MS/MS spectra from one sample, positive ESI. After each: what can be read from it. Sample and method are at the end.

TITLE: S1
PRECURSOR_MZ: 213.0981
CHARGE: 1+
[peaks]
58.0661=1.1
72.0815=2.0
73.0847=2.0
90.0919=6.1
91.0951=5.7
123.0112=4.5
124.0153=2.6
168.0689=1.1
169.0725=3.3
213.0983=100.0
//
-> Ion formula C7H18NO4S+; adduct and structure open. What was isolated is the M+1 isotope of that ion. (p = 0.98). Elutes at 153 s. Energy setting: 35.

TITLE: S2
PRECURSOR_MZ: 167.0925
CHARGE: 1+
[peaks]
81.0453=27.5 = C4H5N2+ loss of C3H6N2O
122.0715=45.6 = C6H8N3+ loss of CH3NO
139.0979=62.8 = C6H11N4+ loss of CO
167.0929=100.0 = precursor
//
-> Tentatively 4-amino-5-formamidomethyl-2-methylpyrimidine, Cc1ncc(CNC=O)c(N)n1 (C7H10N4O, [M+H]+). (p = 0.63). Elutes at 156 s. Energy setting: 35.
Structure candidates for C7H10N4O [M+H]+, most likely first: 4-amino-5-formamidomethyl-2-methylpyrimidine, Cc1ncc(CNC=O)c(N)n1 (63%); other (37%)

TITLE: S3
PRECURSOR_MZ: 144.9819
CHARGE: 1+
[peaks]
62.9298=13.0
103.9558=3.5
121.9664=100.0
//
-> Reads as inorganic or metal-containing ion. (p = 0.80). Elutes at 163 s. Energy setting: 35.

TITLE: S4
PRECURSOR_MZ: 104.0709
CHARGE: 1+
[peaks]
57.0342=11.4 = C3H5O+ loss of CH5NO
58.0660=40.3 = C3H8N+ loss of CH2O2
60.0815=51.6 = C3H10N+ loss of CO2
62.9298=100.0
86.0608=65.3 = C4H8NO+ loss of H2O
104.0712=34.6 = precursor
//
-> Ion C4H10NO2+, likely [M+H]+ of C4H9NO2; structure open. (p = 0.84). Elutes at 170 s. Energy setting: 35.

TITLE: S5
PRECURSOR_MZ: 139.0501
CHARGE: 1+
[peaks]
93.0454=3.1
97.0654=3.6
121.0399=100.0 = C6H5N2O+ loss of H2O
122.0716=4.5
122.0971=3.6
139.0505=16.1 = precursor
//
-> [M+H]+ of C6H6N2O2, probably Urocanic acid, O=C(O)C=Cc1cnc[nH]1. A better scan would help confirm this. (p = 0.75). Elutes at 170 s. Energy setting: 35.
Structure candidates for C6H6N2O2 [M+H]+, most likely first: Urocanic acid, O=C(O)C=Cc1cnc[nH]1 (75%); other (25%)

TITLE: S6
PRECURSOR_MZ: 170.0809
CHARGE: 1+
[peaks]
134.0601=22.9 = C8H8NO+ loss of 2 H2O
152.0706=100.0 = C8H10NO2+ loss of H2O
170.0812=16.4 = precursor
//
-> Tentatively pyridoxine, Cc1ncc(CO)c(CO)c1O (C8H11NO3, [M+H]+). (p = 0.67). Elutes at 174 s. Energy setting: 35.
Structure candidates for C8H11NO3 [M+H]+, most likely first: pyridoxine, Cc1ncc(CO)c(CO)c1O (67%); 5,6-bis(hydroxymethyl)-2-methylpyridin-3-ol, Cc1nc(CO)c(CO)cc1O (3%); [4,5-bis(hydroxymethyl)-3-pyridinyl]methanol, OCc1cncc(CO)c1CO (3%); other (27%)

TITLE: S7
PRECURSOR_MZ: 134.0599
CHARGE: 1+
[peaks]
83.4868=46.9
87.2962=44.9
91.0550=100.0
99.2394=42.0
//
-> Ion formula C8H8NO+; adduct and structure open. Possibly formed in the source. Some main peaks are unassigned, so the spectrum may be mixed. Elutes at 174 s. Energy setting: 35.

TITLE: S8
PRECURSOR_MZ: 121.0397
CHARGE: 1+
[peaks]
66.0345=2.8 = C4H4N+ loss of C2HNO
93.0453=43.5 = C5H5N2+ loss of CO
93.0703=2.9
121.0399=100.0 = precursor
//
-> Ion C6H5N2O+, likely [M+H]+ of C6H4N2O; structure open. (p = 0.85). Elutes at 183 s. Energy setting: 35.

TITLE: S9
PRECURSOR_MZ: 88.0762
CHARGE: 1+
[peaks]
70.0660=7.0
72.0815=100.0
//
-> Ion formula C4H10NO+; adduct and structure open. Possibly formed in the source. Elutes at 183 s. Energy setting: 35.

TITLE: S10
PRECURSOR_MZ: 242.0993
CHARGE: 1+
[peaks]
112.0377=15.1 = C3H7NNaO2+
126.9499=7.4
153.0525=10.0 = C6H10NaO3+ loss of C3H7NO2
154.0529=6.3
224.0913=14.6 = C9H15NNaO4+ loss of H2O
242.0998=100.0 = precursor
//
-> Tentatively pantothenic acid, CC(C)(CO)C(O)C(=O)NCCC(=O)O (C9H17NO5, [M+Na]+). (p = 0.58). Elutes at 187 s. Energy setting: 35.
Structure candidates for C9H17NO5 [M+Na]+, most likely first: pantothenic acid, CC(C)(CO)C(O)C(=O)NCCC(=O)O (58%); other (42%)

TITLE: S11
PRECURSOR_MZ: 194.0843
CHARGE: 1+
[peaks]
71.0735=8.5
72.0814=100.0 = C4H10N+
91.0553=3.6
123.0113=37.0 = C3H7O3S+ loss of C4H9N
135.0446=7.5
147.0810=14.0
148.1120=9.7
194.0846=92.7 = precursor
//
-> [M+H-H2O]+ of C7H17NO4S; a weak lead is 3-[2-hydroxypropyl(methyl)amino]propane-1-sulfonic acid, CC(O)CN(C)CCCS(=O)(=O)O or something close to it. (p = 0.50). Elutes at 190 s. Energy setting: 35.
Structure candidates for C7H17NO4S [M+H-H2O]+, most likely first: 3-[2-hydroxypropyl(methyl)amino]propane-1-sulfonic acid, CC(O)CN(C)CCCS(=O)(=O)O (27%); C[N+](C)(CCO)CCCS(=O)(=O)[O-] (3%); other (70%)

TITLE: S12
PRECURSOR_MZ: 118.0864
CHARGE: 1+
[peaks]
74.0610=100.0 = C3H8NO+ loss of C2H4O
77.7169=32.0
91.2209=42.3
102.0559=46.6 = C4H8NO2+ loss of CH4
107.5167=29.4
112.8445=39.5
//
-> Ion formula C5H12NO2+; adduct and structure open. (p = 1.00). Elutes at 196 s. Energy setting: 35.

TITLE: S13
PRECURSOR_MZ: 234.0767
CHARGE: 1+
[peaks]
112.0736=17.0 = C4H11NNaO+
144.9930=100.0 = C3H6NaO3S+ loss of C4H11NO
234.0768=29.8 = precursor
//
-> Ion C7H17NNaO4S+, likely [M+Na]+ of C7H17NO4S; structure open. Likely class: Organic sulfonic acids and derivatives. A better scan would help confirm this. (p = 0.84). Elutes at 200 s. Energy setting: 35.
Structure candidates for C7H17NO4S [M+Na]+, most likely first: C[N+](C)(CCO)CCCS(=O)(=O)[O-] (43%); other (57%)

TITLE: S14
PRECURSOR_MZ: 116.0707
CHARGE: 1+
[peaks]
70.0660=78.2 = C4H8N+ loss of CH2O2
88.0763=40.1 = C4H10NO+ loss of CO
92.9488=36.2
98.0243=30.4
116.0715=100.0 = precursor
//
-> Ion C5H10NO2+, likely [M+H]+ of C5H9NO2; structure open. (p = 0.77). Elutes at 223 s. Energy setting: 35.
Structure candidates for C5H9NO2 [M+H]+, most likely first: Proline, O=C(O)C1CCCN1 (11%); other (89%)

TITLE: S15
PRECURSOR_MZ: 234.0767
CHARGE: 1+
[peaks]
112.0737=15.8 = C4H11NNaO+
144.9931=100.0 = C3H6NaO3S+ loss of C4H11NO
234.0771=26.8 = precursor
//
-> Ion C7H17NNaO4S+, likely [M+Na]+ of C7H17NO4S; structure open. (p = 0.88). Elutes at 226 s. Energy setting: 35.
Structure candidates for C7H17NO4S [M+Na]+, most likely first: C[N+](C)(CCO)CCCS(=O)(=O)[O-] (33%); other (67%)

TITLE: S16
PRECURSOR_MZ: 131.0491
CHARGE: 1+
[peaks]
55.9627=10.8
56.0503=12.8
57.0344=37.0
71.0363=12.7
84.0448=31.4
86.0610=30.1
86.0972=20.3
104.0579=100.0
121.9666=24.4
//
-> By mass alone: 57.0344 C3H5O+, 56.0503 C3H6N+. Elutes at 229 s. Energy setting: 35.

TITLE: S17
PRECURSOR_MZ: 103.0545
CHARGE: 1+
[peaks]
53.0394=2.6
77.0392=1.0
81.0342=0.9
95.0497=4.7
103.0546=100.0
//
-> Ion formula C8H7+; adduct and structure open. Possibly formed in the source. Elutes at 235 s. Energy setting: 35.

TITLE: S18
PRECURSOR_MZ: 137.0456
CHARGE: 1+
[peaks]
81.0705=1.7
88.0112=1.1
91.0549=1.3
94.0407=1.5 = C4H4N3+ loss of HNCO
95.0861=1.3
110.0354=2.7 = C4H4N3O+ loss of HCN
119.0354=1.8 = C5H3N4+ loss of H2O
137.0458=100.0 = precursor
//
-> [M+H]+ of C5H4N4O, probably Hypoxanthine, Oc1ncnc2nc[nH]c12. Likely class: Imidazopyrimidines. (p = 0.86). Elutes at 239 s. Energy setting: 35.
Structure candidates for C5H4N4O [M+H]+, most likely first: Hypoxanthine, Oc1ncnc2nc[nH]c12 (86%); other (14%)

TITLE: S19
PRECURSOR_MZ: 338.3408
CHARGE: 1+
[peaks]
69.0706=83.4 = C5H9+
71.0862=46.5 = C5H11+
81.0705=46.0 = C6H9+
83.0861=100.0 = C6H11+
95.0860=52.7 = C7H11+
97.1016=84.6 = C7H13+
100.0761=31.2 = C5H10NO+
111.1171=37.6 = C8H15+
121.1014=31.5 = C9H13+
135.1169=33.7 = C10H15+
//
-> Ion C22H44NO+, likely [M+H]+ of C22H43NO; structure open. (p = 0.95). Elutes at 242 s. Energy setting: 35.

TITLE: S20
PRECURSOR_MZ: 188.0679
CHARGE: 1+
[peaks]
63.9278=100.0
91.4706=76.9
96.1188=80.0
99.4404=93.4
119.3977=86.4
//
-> Ion formula C9H11NNaO2+; adduct and structure open. This ion alone may not settle the call. Some main peaks are unassigned, so the spectrum may be mixed. Elutes at 242 s. Energy setting: 35.

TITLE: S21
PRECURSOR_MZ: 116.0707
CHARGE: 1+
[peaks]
70.0660=100.0 = C4H8N+ loss of CH2O2
74.9380=49.4
88.0762=64.2 = C4H10NO+ loss of CO
92.9491=43.8
116.0714=93.7 = precursor
//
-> Ion formula C5H10NO2+; adduct and structure open. (p = 1.00). Elutes at 245 s. Energy setting: 35.
Structure candidates for C5H11NO3 [M+H-H2O]+, most likely first: NC(CCCO)C(=O)O (26%); N-Lactoyl ethanolamine, CC(O)C(=O)NCCO (4%); other (70%)

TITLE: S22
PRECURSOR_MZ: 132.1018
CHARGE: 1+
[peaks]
86.0970=100.0 = C5H12N+ loss of CH2O2
132.1019=3.6 = precursor
//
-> Ion formula C6H14NO2+; adduct and structure open. A better scan would help confirm this. (p = 0.98). Elutes at 249 s. Energy setting: 35.
Structure candidates for C6H13NO2 [M+H]+, most likely first: Isoleucine, CCC(C)C(N)C(=O)O (25%); Leucine, CC(C)CC(N)C(=O)O (4%); other (71%)

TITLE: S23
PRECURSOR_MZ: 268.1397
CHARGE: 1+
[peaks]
86.0971=14.6 = C5H12N+
132.1024=3.3
136.0626=6.8 = C5H6N5+
137.0458=100.0 = C5H5N4O+
262.7703=3.1
//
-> Ion C11H18N5O3+, likely [M+H]+ of C11H17N5O3; structure open. (p = 0.90). Elutes at 263 s. Energy setting: 35.

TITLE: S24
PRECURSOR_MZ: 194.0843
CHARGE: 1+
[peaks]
71.0737=8.6
72.0814=98.9 = C4H10N+
91.0546=3.6
104.0711=3.4
123.0112=44.8 = C3H7O3S+ loss of C4H9N
135.0440=9.2
141.0219=3.5
147.0806=19.4
148.1119=7.6
194.0846=100.0 = precursor
//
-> [M+H-H2O]+ of C7H17NO4S; a weak lead is 3-[2-hydroxypropyl(methyl)amino]propane-1-sulfonic acid, CC(O)CN(C)CCCS(=O)(=O)O or something close to it. (p = 0.50). Elutes at 266 s. Energy setting: 35.
Structure candidates for C7H17NO4S [M+H-H2O]+, most likely first: 3-[2-hydroxypropyl(methyl)amino]propane-1-sulfonic acid, CC(O)CN(C)CCCS(=O)(=O)O (27%); C[N+](C)(CCO)CCCS(=O)(=O)[O-] (3%); other (70%)

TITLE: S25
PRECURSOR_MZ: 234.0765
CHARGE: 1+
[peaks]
112.0737=17.5 = C4H11NNaO+
126.0749=3.4
144.9930=100.0 = C3H6NaO3S+ loss of C4H11NO
234.0770=26.9 = precursor
//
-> Ion C7H17NNaO4S+, likely [M+Na]+ of C7H17NO4S; structure open. (p = 0.87). Elutes at 276 s. Energy setting: 35.
Structure candidates for C7H17NO4S [M+Na]+, most likely first: C[N+](C)(CCO)CCCS(=O)(=O)[O-] (32%); other (68%)

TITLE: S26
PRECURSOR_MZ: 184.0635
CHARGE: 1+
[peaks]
86.0972=4.6 = C5H12N+ loss of H2O4S
104.1074=100.0 = C5H14NO+ choline
184.0639=52.1 = precursor
//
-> [M+H]+ of C5H13NO4S, probably choline sulfate, C[N+](C)(C)CCOS(=O)(=O)[O-]. (p = 0.82). Elutes at 282 s. Energy setting: 35.
Structure candidates for C5H13NO4S [M+H]+, most likely first: choline sulfate, C[N+](C)(C)CCOS(=O)(=O)[O-] (82%); other (18%)

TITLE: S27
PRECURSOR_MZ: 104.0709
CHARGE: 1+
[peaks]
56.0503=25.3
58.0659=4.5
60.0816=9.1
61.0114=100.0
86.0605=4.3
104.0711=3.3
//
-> By mass alone: 60.0816 C3H10N+, 56.0503 C3H6N+. The spectrum may be mixed. Elutes at 286 s. Energy setting: 35.

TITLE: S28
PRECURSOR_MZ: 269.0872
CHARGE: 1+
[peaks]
73.9076=15.8
85.8827=14.5
110.0358=16.3 = C4H4N3O+
137.0457=100.0 = C5H5N4O+
215.0868=17.7
230.0780=21.1 = C8H12N3O5+ loss of C2HN
//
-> Tentatively Allopurinol riboside, OCC1OC(n2ncc3c(O)ncnc32)C(O)C1O (C10H12N4O5, [M+H]+). (p = 0.55). Elutes at 286 s. Energy setting: 70.
Structure candidates for C10H12N4O5 [M+H]+, most likely first: Allopurinol riboside, OCC1OC(n2ncc3c(O)ncnc32)C(O)C1O (55%); Inosine, O=c1nc[nH]c2c1ncn2C1OC(CO)C(O)C1O (24%); other (21%)

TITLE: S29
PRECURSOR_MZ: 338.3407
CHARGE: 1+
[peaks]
57.0707=36.4 = C4H9+
67.0550=32.7 = C5H7+
69.0706=100.0 = C5H9+
71.0862=16.8 = C5H11+
79.0549=30.1 = C6H7+
81.0705=32.9 = C6H9+
83.0862=39.6 = C6H11+
93.0704=27.3 = C7H9+
95.0861=24.7 = C7H11+
107.0859=13.7 = C8H11+
//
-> Tentative composition C22H44NO+. This spectrum alone may not be enough to confirm it. (p = 0.79). Elutes at 289 s. Energy setting: 70.

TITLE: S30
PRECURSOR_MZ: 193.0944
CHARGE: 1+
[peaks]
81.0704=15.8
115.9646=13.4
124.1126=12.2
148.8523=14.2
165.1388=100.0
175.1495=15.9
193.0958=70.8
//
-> Ion formula C8H14N2NaO2+; adduct and structure open. This ion alone may not settle the call. Elutes at 289 s. Energy setting: 35.

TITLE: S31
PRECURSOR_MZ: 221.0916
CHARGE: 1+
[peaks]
54.0770=3.2
130.0651=35.5 = C9H8N+ loss of C2H5NO3
132.0449=13.7 = C8H6NO+ loss of C3H7NO2
157.0761=30.5 = C10H9N2+ loss of CH2O2 + H2O
158.0600=61.1 = C10H8NO+ loss of CH5NO2
175.0866=100.0 = C10H11N2O+ loss of CH2O2
178.7872=4.0
203.0814=8.5 = C11H11N2O2+ loss of H2O
221.0924=8.1 = precursor
//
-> Tentatively Oxindolylalanine, NC(CC1C(=O)Nc2ccccc21)C(=O)O (C11H12N2O3, [M+H]+). (p = 0.64). Elutes at 292 s. Energy setting: 35.
Structure candidates for C11H12N2O3 [M+H]+, most likely first: Oxindolylalanine, NC(CC1C(=O)Nc2ccccc21)C(=O)O (64%); O=C(O)C1CC2c3ccccc3NOC2N1 (4%); 2-(3-amino-2-oxo-3,4-dihydro-1H-quinolin-4-yl)acetic acid, NC1C(=O)Nc2ccccc2C1CC(=O)O (4%); O=C(O)C1CC2(O)c3ccccc3NC2N1 (3%); other (25%)

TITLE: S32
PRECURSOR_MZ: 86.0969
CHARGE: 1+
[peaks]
56.0503=4.9 = C3H6N+ loss of C2H6
57.0581=16.0
58.0659=9.3 = C3H8N+ loss of C2H4
69.0706=90.9 = C5H9+ loss of NH3
71.0736=5.6
86.0970=100.0 = precursor
//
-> Ion C5H12N+, likely [M+H]+ of C5H11N; structure open. (p = 0.82). Elutes at 302 s. Energy setting: 35.

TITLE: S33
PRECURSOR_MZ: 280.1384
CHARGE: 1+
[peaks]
72.0818=26.1 = C4H10N+
97.0292=10.3 = C5H5O2+
118.0868=33.0 = C5H12NO2+
127.0391=10.5 = C6H7O3+
130.0866=23.9 = C6H12NO2+
198.1131=33.8 = C10H16NO3+ loss of CH6O4
209.0460=9.9
216.1228=100.0 = C10H18NO4+ loss of CH2O2 + H2O
244.1183=71.4 = C11H18NO5+ loss of 2 H2O
262.1277=49.5 = C11H20NO6+ loss of H2O
//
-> [M+H]+ of C11H21NO7; a weak lead is CC(C)C(NC(C=O)C(O)C(O)C(O)CO)C(=O)O or something close to it. (p = 0.66). Elutes at 311 s. Energy setting: 35.
Structure candidates for C11H21NO7 [M+H]+, most likely first: CC(C)C(NC(C=O)C(O)C(O)C(O)CO)C(=O)O (41%); N-(1-deoxy-fructopyranos-1-yl)-valine betaine, CC(C)C(NCC1(O)OCC(O)C(O)C1O)C(=O)O (7%); CC(C)C(N)C(=O)OCC1(O)OC(CO)C(O)C1O (5%); other (47%)

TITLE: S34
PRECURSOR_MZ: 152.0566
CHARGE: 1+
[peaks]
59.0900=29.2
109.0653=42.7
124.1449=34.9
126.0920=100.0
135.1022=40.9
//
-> Tentative composition C5H6N5O+. Some main peaks are unassigned, so the spectrum may be mixed. Elutes at 318 s. Energy setting: 35.

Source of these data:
Species: Homo sapiens
Mass spectrometer: Thermo Q Exactive Orbitrap
Treatment: IL-2 and IL-15 stimulation
Time: day 3
Material: primary NK cells from blood
Dataset: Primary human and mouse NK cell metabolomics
